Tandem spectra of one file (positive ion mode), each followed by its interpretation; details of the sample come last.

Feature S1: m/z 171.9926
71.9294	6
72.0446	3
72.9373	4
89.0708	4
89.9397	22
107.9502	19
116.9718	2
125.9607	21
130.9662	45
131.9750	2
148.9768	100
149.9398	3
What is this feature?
Likely inorganic or metal-containing ion. tR 745 s.

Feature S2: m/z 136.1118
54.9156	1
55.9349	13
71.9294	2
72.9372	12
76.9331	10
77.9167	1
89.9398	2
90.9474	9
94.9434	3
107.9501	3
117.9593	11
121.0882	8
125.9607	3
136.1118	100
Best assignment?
Best ion formula, uncertain: C9H14N+. tR 746 s.

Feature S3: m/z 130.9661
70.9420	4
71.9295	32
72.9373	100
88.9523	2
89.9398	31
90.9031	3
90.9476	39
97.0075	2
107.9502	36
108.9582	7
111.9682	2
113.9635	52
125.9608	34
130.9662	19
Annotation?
Likely inorganic or metal-containing ion. tR 747 s.

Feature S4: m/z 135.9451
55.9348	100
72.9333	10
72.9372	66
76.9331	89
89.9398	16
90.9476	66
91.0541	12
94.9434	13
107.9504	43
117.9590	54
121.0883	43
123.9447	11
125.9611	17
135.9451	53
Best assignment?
Likely inorganic or metal-containing ion. tR 747 s.

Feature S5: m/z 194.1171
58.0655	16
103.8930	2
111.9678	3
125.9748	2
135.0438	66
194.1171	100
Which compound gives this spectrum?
[M]+ of C11H16NO2; best candidate, uncertain: (4-carboxyphenyl)methyl-trimethylazanium, C[N+](C)(C)Cc1ccc(C(=O)O)cc1. tR 748 s.
Annotated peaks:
- 194.1171 = precursor
- 135.0438 = C8H7O2+ (loss of C3H9N)
- 58.0655 = C3H8N+ (loss of C8H8O2)
Structure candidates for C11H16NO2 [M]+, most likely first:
- (4-carboxyphenyl)methyl-trimethylazanium, C[N+](C)(C)Cc1ccc(C(=O)O)cc1: 0.58
- (3-carboxyphenyl)methyl-trimethylazanium, C[N+](C)(C)Cc1cccc(C(=O)O)c1: 0.06
- not listed: 0.36

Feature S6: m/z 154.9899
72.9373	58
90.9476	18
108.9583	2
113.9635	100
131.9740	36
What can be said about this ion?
Likely inorganic or metal-containing ion. tR 749 s.

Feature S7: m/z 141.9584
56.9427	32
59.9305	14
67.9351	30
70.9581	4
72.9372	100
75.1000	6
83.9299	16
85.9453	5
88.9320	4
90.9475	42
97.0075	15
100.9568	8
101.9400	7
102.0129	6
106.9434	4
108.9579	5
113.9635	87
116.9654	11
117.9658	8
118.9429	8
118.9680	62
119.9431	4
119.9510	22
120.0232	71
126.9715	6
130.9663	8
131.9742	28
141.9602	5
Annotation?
Likely inorganic or metal-containing ion. tR 749 s.

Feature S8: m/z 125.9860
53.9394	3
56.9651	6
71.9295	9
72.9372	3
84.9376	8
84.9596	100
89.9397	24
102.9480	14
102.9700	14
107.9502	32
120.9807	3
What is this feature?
Likely inorganic or metal-containing ion. tR 749 s.

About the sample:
Source: Rattus
MS platform: Q Exactive
Preparation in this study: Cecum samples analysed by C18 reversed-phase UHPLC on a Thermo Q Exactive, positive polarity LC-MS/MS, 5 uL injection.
Material: cecum
Method: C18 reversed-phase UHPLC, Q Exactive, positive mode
Dataset: SEED - Rat Cecum
